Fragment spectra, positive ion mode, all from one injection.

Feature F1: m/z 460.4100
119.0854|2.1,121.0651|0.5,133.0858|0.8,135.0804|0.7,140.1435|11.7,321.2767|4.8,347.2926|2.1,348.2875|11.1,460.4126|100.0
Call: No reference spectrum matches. Formula: undetermined. Low-mass fragments fit 140.1435 C9H18N+, 119.0854 C9H11+. RT = 656 s

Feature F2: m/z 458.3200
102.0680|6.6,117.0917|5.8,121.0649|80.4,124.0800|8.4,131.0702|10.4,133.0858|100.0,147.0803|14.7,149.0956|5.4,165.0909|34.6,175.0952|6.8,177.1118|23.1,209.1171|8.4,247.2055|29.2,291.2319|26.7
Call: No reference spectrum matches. Formula: undetermined. Low-mass fragments fit 117.0917 C6H13O2+. RT = 637 s

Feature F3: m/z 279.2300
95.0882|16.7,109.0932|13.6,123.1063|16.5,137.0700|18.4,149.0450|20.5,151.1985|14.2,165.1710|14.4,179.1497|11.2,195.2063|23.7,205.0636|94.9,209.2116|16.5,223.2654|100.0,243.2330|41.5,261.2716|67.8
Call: Best ion formula, uncertain: C18H31O2+. This scan alone may not settle the call. Some main peaks are unassigned, so the spectrum may be mixed. RT = 673 s

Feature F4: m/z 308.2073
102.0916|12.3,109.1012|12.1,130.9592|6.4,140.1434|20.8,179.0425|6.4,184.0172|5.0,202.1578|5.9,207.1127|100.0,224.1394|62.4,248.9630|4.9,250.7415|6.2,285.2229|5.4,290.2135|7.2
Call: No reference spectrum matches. Formula: undetermined. Low-mass fragments fit 140.1434 C9H18N+. RT = 692 s

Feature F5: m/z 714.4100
117.0915|9.3 C6H13O2+,121.0646|29.3 C8H9O+,131.0703|20.8 C6H11O3+,133.0859|100.0 C6H13O3+,135.0795|7.0 C9H11O+,147.0803|13.1 C10H11O+,165.0914|16.8 C10H13O2+,175.0968|12.7 C8H15O4+,177.1117|20.2 C8H17O4+,184.0730|18.0 C9H12O4+•,199.1678|18.1,247.2049|34.3 C17H27O+,291.2321|27.6 C19H31O2+,393.2837|7.9 C20H41O7+
Call: [M+NH4]+ of C33H60O13S; best candidate, uncertain: CCCCCCCCCc1ccc(OCCOCCOCCOCCOCCOCCOCCOCCOCCOS(=O)(=O)O)cc1. RT = 625 s.
Chance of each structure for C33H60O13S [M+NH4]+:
  CCCCCCCCCc1ccc(OCCOCCOCCOCCOCCOCCOCCOCCOCCOS(=O)(=O)O)cc1 (0.59)
  something else (0.41)

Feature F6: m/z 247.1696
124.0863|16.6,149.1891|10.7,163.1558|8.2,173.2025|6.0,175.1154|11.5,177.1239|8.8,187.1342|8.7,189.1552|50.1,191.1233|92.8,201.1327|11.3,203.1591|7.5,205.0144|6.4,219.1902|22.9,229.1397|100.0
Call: Ion formula C16H23O2+; adduct and structure open. This scan alone may not settle the call. Some main peaks are unassigned, so the spectrum may be mixed. RT = 617 s

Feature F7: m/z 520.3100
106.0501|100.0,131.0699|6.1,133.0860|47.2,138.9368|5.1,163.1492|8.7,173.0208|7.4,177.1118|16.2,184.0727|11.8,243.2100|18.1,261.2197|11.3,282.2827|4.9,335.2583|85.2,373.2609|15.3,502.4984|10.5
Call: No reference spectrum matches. Formula: undetermined. Low-mass fragments fit 163.1492 C12H19+, 106.0501 C3H8NO3+. RT = 664 s

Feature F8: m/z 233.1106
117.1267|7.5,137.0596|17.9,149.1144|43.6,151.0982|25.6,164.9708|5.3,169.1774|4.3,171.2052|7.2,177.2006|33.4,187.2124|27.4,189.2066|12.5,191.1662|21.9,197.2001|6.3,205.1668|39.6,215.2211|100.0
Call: Ion formula C13H17N2S+; adduct and structure open. This scan alone may not settle the call. Some main peaks are unassigned, so the spectrum may be mixed. RT = 649 s

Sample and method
Organism or sample type: Mus musculus; MERS coronavirus
Mass spectrometer: LTQ Orbitrap Velos
Preparation in this study: MPLEx chloroform/methanol extraction of lung homogenate; lipid (organic) phase analysed by LC-MS/MS on an LTQ Orbitrap Velos, positive mode, HSS T3 column.
This injection: material: lung; time: day 7; method: lipidomics LC-MS/MS positive mode, LTQ Orbitrap Velos, HSS T3; treatment: icMERS-CoV MA1 infection, 5x10^6 pfu; strain: C57BL/6J-hDPP4; dose: 5x10^6 pfu
Data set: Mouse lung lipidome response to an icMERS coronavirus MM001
